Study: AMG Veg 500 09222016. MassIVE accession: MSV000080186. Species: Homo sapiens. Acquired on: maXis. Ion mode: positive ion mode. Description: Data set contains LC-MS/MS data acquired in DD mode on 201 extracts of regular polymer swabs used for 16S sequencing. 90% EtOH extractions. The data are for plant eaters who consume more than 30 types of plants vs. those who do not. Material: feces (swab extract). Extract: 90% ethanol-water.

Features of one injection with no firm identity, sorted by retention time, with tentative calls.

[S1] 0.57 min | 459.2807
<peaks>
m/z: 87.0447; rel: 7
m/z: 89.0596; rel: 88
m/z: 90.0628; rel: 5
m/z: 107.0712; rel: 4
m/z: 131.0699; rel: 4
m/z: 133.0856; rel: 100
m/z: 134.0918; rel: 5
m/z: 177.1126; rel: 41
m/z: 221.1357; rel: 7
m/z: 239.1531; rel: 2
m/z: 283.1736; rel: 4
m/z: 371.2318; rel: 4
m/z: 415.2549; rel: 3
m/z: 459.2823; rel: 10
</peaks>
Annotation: Main product ions: 177.1126 C8H17O4+, 133.0856 C6H13O3+, 89.0596 C4H9O2+. [M+H]+ of C20H42O11, probably decaethylene glycol, OCCOCCOCCOCCOCCOCCOCCOCCOCCOCCO. Class: Organooxygen compounds. Confidence 0.90.
Chance of each structure for C20H42O11 [M+H]+: decaethylene glycol, OCCOCCOCCOCCOCCOCCOCCOCCOCCOCCO, p=90%; none of these, p=10%

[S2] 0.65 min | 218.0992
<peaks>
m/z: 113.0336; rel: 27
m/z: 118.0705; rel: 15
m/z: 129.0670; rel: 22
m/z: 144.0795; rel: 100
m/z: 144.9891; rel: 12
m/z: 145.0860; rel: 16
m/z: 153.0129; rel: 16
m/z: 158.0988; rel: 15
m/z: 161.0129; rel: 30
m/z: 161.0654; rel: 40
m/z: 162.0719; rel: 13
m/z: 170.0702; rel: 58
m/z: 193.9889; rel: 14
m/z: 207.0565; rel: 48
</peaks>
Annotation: By mass alone: 145.0860 C7H13O3+. Formula: undetermined. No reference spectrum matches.

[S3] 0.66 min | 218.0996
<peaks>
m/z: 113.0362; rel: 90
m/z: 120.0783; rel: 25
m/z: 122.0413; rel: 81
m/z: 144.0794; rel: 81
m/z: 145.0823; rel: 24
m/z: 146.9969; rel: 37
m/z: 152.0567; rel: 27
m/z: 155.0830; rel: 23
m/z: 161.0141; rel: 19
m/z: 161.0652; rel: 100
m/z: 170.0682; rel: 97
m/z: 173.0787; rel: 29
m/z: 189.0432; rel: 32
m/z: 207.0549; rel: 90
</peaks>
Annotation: Mass differences fit CH3NO to 173.0787. Formula: undetermined. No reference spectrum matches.

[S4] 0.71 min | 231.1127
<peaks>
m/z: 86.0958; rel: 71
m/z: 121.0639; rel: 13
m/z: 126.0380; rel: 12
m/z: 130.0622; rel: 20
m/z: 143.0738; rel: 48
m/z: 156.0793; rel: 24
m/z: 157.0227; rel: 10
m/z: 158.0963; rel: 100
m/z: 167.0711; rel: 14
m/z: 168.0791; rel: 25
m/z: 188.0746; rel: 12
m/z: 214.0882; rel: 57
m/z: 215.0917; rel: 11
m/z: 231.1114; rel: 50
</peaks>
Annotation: Composition C13H15N2O2+; not identified further.

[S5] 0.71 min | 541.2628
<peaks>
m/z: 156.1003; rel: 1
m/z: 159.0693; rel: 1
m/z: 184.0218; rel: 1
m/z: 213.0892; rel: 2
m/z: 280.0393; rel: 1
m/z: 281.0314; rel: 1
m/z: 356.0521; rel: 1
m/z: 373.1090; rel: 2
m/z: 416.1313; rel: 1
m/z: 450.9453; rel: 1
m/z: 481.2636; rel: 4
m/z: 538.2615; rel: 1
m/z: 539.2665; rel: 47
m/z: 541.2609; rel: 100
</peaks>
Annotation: Tentative composition C22H46KO12+. This ion alone may not settle the call.

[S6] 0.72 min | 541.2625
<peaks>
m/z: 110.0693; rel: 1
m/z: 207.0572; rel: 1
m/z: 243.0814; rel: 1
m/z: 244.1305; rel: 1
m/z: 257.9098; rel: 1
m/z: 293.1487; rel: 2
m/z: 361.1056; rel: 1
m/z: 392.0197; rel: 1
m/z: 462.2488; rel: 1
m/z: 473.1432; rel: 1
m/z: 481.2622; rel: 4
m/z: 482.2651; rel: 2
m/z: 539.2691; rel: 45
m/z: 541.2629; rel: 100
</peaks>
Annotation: Tentative composition C22H46KO12+. This ion alone may not settle the call.

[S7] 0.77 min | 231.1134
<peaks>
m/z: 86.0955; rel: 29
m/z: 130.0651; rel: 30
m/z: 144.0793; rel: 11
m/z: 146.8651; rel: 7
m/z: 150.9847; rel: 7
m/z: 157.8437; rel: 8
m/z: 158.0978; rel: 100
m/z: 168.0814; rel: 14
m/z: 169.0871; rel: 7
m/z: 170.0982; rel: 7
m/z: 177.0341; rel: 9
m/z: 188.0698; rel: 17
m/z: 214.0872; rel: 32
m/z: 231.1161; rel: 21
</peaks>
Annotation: Mass differences fit NH3 to 214.0872. Fragments: 188.0698 C11H10NO2+, 168.0814 C12H10N+, 130.0651 C9H8N+. Tentative composition C13H15N2O2+.

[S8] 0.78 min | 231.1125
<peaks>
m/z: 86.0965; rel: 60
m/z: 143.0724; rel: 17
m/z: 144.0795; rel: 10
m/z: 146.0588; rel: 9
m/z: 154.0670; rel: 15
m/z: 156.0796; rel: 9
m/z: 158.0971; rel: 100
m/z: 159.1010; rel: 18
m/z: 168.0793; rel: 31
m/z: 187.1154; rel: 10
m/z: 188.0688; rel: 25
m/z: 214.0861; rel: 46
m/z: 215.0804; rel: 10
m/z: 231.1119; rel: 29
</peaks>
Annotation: Mass differences fit NH3 to 214.0861. [M+H]+ of C13H14N2O2, probably Tetrahydroharman-3-carboxylic acid, CC1NC(C(=O)O)Cc2c1[nH]c1ccccc21. Class: Harmala alkaloids. A better scan would help confirm this. Confidence 0.80.
Chance of each structure for C13H14N2O2 [M+H]+: Tetrahydroharman-3-carboxylic acid, CC1NC(C(=O)O)Cc2c1[nH]c1ccccc21, p=80%; none of these, p=20%

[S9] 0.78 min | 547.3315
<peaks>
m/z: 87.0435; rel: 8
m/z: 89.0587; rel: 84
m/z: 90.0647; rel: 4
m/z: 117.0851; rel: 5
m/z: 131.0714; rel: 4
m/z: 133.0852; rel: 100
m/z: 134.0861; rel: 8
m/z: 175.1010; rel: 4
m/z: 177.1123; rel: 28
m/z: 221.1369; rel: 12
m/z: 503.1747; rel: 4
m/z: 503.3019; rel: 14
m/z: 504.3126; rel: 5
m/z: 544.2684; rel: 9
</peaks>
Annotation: [M+H]+ of C24H50O13, probably dodecaethylene glycol, OCCOCCOCCOCCOCCOCCOCCOCCOCCOCCOCCOCCO. Class: Organooxygen compounds. A better scan would help confirm this. Confidence 0.78.
Chance of each structure for C24H50O13 [M+H]+: dodecaethylene glycol, OCCOCCOCCOCCOCCOCCOCCOCCOCCOCCOCCOCCO, p=78%; OCCOCCOCCOCCOCCOCCCCOCCOCCOCCOCCOCCOO, p=6%; none of these, p=16%

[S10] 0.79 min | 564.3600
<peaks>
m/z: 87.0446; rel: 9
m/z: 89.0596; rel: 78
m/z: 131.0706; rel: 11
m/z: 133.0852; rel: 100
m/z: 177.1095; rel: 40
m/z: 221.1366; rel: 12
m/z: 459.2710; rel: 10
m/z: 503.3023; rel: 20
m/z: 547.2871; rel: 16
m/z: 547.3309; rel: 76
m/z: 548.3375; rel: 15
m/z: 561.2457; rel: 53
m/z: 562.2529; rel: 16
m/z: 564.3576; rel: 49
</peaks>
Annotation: Peaks explained: 133.0852 C6H13O3+, 89.0596 C4H9O2+. [M+NH4]+ of C24H50O13; best candidate, uncertain: dodecaethylene glycol, OCCOCCOCCOCCOCCOCCOCCOCCOCCOCCOCCOCCO. Class: Organooxygen compounds. Confidence 0.51.
Chance of each structure for C24H50O13 [M+NH4]+: dodecaethylene glycol, OCCOCCOCCOCCOCCOCCOCCOCCOCCOCCOCCOCCO, p=51%; none of these, p=49%

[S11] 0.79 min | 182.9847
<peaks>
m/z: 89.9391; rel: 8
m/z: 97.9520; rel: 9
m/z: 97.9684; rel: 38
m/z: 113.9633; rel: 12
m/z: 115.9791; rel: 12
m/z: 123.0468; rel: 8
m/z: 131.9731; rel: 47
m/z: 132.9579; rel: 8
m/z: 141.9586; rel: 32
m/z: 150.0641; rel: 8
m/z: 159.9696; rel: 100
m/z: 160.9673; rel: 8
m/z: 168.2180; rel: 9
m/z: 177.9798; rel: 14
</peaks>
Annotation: Reads as inorganic or metal-containing ion. Confidence 0.80.

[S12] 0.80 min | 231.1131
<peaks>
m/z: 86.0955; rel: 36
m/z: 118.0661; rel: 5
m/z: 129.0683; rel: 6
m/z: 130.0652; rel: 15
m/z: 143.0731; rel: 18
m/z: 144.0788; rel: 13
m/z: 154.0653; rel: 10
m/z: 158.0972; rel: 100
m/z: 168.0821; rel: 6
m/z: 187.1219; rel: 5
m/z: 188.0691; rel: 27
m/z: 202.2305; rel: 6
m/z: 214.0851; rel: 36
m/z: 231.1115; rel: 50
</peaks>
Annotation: Composition C13H15N2O2+; not identified further. A better scan would help confirm this.

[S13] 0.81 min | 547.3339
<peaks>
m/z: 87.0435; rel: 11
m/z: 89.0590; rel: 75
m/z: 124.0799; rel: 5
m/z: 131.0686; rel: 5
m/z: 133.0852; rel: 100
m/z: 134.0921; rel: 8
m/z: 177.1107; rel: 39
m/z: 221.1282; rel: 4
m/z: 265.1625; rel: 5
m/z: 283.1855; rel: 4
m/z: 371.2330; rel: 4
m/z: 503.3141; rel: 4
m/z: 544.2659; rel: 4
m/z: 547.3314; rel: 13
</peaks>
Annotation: [M+H]+ of C24H50O13, probably dodecaethylene glycol, OCCOCCOCCOCCOCCOCCOCCOCCOCCOCCOCCOCCO. A better scan would help confirm this. Confidence 0.77.
Chance of each structure for C24H50O13 [M+H]+: dodecaethylene glycol, OCCOCCOCCOCCOCCOCCOCCOCCOCCOCCOCCOCCO, p=77%; none of these, p=23%

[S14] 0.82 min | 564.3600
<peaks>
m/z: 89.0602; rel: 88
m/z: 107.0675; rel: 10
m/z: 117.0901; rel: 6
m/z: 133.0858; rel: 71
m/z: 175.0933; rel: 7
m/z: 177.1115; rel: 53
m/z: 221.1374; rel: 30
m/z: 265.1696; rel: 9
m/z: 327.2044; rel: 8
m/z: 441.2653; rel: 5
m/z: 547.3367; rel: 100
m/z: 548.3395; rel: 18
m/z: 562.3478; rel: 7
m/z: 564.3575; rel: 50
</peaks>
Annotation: Composition C24H54NO13+; not identified further. A better scan would help confirm this. Confidence 0.95.

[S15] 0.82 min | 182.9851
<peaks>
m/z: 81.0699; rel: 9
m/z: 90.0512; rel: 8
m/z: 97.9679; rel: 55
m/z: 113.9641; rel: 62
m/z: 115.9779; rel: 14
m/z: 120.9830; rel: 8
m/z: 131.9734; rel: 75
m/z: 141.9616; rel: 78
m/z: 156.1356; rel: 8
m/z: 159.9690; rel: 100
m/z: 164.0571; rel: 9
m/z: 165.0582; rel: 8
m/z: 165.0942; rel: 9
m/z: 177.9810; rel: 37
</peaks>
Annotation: Reads as inorganic or metal-containing ion. Confidence 0.80.

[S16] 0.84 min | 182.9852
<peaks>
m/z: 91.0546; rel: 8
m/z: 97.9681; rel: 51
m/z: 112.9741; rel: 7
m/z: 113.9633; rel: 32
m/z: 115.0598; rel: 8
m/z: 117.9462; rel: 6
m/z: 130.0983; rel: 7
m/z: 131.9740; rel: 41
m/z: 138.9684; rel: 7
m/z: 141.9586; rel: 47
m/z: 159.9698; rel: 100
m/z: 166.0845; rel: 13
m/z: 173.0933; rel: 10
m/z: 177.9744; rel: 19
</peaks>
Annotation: Reads as inorganic or metal-containing ion. Confidence 0.80.

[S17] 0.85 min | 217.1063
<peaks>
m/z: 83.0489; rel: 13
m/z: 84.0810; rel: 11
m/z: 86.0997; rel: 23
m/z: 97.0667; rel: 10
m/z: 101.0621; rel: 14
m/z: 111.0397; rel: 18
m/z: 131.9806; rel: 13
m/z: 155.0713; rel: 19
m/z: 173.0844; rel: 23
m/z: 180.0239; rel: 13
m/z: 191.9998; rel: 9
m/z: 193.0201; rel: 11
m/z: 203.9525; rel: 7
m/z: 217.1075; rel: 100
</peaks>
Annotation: By mass alone: 84.0810 C5H10N+, 83.0489 C5H7O+. Formula: undetermined. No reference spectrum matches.

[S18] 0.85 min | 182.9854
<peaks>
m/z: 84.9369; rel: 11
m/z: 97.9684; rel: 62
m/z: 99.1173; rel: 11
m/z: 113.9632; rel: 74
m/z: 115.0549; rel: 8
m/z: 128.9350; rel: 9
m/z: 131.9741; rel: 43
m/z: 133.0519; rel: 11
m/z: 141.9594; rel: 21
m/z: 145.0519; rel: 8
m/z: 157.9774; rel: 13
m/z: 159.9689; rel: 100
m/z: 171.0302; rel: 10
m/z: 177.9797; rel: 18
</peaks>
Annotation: Reads as inorganic or metal-containing ion. Confidence 0.80.

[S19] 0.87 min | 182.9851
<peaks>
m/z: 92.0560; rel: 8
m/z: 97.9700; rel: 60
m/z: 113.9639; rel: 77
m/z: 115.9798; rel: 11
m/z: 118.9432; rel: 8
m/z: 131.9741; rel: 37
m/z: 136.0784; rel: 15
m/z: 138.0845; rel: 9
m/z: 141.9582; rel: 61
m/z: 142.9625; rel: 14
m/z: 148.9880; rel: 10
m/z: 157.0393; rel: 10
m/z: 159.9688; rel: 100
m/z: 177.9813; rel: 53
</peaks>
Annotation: Reads as inorganic or metal-containing ion. Confidence 0.80.

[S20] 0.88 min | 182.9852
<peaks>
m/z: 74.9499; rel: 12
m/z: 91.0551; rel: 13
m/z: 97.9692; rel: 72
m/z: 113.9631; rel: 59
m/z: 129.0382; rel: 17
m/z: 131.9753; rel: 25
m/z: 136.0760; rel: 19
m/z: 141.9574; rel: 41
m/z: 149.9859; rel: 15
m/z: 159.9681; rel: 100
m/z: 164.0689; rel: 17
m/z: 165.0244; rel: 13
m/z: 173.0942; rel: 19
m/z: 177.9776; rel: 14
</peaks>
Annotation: Reads as inorganic or metal-containing ion. Confidence 0.80.

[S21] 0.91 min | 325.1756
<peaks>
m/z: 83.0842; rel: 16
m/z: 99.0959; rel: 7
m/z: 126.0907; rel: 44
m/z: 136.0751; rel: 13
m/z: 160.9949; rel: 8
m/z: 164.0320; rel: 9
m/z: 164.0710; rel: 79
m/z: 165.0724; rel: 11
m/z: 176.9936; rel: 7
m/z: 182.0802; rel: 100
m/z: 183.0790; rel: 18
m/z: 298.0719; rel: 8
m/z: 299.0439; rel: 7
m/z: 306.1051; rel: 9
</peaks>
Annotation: Peaks explained: 182.0802 C9H12NO3+, 164.0710 C9H10NO2+, 136.0751 C8H10NO+, 126.0907 C7H12NO+. Ion C16H25N2O5+, likely [M+H]+ of C16H24N2O5; structure open. Confidence 0.75.

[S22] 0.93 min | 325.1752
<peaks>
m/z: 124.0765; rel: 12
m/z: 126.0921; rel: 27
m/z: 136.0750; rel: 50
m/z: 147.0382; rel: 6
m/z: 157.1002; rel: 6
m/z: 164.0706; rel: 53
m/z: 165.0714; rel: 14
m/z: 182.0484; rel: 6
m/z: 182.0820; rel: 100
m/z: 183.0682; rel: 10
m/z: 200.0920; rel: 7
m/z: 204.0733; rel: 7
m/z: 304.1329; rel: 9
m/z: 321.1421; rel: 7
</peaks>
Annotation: Tentative composition C16H25N2O5+. A better scan would help confirm this.

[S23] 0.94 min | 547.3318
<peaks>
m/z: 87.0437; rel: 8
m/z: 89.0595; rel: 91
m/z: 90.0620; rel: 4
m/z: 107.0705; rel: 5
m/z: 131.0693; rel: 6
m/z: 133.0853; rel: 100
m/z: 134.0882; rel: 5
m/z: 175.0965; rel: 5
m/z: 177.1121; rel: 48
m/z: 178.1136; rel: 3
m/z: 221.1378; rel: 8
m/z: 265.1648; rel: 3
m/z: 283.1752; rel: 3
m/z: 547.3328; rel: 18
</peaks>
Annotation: Fragments: 177.1121 C8H17O4+, 133.0853 C6H13O3+, 89.0595 C4H9O2+. [M+H]+ of C24H50O13, probably dodecaethylene glycol, OCCOCCOCCOCCOCCOCCOCCOCCOCCOCCOCCOCCO. Class: Organooxygen compounds. Confidence 0.71.
Chance of each structure for C24H50O13 [M+H]+: dodecaethylene glycol, OCCOCCOCCOCCOCCOCCOCCOCCOCCOCCOCCOCCO, p=71%; none of these, p=29%

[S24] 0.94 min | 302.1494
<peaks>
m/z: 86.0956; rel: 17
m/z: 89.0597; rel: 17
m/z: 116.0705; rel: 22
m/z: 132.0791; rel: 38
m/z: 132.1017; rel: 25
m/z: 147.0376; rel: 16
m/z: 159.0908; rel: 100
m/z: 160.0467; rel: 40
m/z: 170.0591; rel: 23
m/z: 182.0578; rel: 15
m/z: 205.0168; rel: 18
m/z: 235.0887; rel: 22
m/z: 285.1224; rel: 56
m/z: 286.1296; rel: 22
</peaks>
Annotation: Mass differences fit NH3 to 285.1224. Fragment formulas: 285.1224 C16H17N2O3+, 159.0908 C10H11N2+. Likely trp-pro, NC(Cc1c[nH]c2ccccc12)C(=O)N1CCCC1C(=O)O or a close isomer (C16H19N3O3, [M+H]+). Class: Carboxylic acids and derivatives. Confidence 0.79.
Chance of each structure for C16H19N3O3 [M+H]+: trp-pro, NC(Cc1c[nH]c2ccccc12)C(=O)N1CCCC1C(=O)O, p=79%; NC(Cc1cc2ccccc2[nH]1)C(=O)N1CCCC1C(=O)O, p=9%; none of these, p=12%

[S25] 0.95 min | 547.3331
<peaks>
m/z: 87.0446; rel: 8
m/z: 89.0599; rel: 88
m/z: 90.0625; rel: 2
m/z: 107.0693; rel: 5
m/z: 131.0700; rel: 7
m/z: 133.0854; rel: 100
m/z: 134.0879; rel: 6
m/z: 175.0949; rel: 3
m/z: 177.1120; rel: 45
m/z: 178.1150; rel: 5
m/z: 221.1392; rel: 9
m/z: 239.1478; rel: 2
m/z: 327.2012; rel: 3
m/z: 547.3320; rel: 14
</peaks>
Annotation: Assigned ions: 177.1120 C8H17O4+, 133.0854 C6H13O3+, 89.0599 C4H9O2+, 87.0446 C4H7O2+. [M+H]+ of C24H50O13, probably dodecaethylene glycol, OCCOCCOCCOCCOCCOCCOCCOCCOCCOCCOCCOCCO. Class: Organooxygen compounds. Confidence 0.70.
Chance of each structure for C24H50O13 [M+H]+: dodecaethylene glycol, OCCOCCOCCOCCOCCOCCOCCOCCOCCOCCOCCOCCO, p=70%; none of these, p=30%

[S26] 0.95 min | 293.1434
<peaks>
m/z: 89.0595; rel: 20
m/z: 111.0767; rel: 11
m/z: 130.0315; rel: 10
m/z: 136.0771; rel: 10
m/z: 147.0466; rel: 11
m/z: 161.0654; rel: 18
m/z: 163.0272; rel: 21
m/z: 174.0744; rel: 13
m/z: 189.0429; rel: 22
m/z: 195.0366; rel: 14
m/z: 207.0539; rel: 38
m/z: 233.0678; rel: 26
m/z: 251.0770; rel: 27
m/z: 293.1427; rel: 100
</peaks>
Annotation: By mass alone: 89.0595 C4H9O2+. Formula: undetermined. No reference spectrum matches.

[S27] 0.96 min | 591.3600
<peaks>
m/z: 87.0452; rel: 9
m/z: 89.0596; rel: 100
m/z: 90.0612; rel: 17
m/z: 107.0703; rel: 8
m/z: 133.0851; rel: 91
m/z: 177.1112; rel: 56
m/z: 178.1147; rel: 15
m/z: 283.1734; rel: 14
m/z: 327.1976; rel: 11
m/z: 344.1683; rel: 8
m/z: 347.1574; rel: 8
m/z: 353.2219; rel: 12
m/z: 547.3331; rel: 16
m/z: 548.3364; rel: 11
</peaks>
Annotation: Fragments: 177.1112 C8H17O4+, 133.0851 C6H13O3+, 89.0596 C4H9O2+. [M+H]+ of C26H54O14, probably HO-PEG13-OH, OCCOCCOCCOCCOCCOCCOCCOCCOCCOCCOCCOCCOCCO. Class: Organooxygen compounds. Confidence 0.83.
Chance of each structure for C26H54O14 [M+H]+: HO-PEG13-OH, OCCOCCOCCOCCOCCOCCOCCOCCOCCOCCOCCOCCOCCO, p=83%; none of these, p=17%

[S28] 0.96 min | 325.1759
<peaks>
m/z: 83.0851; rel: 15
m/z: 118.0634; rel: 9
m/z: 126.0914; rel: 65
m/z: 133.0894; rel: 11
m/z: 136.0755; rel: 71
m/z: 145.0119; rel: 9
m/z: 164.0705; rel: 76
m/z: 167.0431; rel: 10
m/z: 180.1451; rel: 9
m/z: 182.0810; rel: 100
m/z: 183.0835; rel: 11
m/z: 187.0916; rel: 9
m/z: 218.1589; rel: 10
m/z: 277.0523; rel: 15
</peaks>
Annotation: Ion C16H25N2O5+, likely [M+H]+ of C16H24N2O5; structure open. A better scan would help confirm this. Confidence 0.70.

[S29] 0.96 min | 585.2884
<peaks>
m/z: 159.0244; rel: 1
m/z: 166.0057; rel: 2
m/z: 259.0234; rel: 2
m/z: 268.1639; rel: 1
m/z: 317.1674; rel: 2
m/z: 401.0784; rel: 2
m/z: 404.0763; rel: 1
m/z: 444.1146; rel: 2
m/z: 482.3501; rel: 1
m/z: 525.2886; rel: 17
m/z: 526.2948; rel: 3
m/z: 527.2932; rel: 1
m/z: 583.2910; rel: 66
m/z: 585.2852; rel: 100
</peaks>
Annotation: Tentative composition C24H50KO13+. This ion alone may not settle the call.
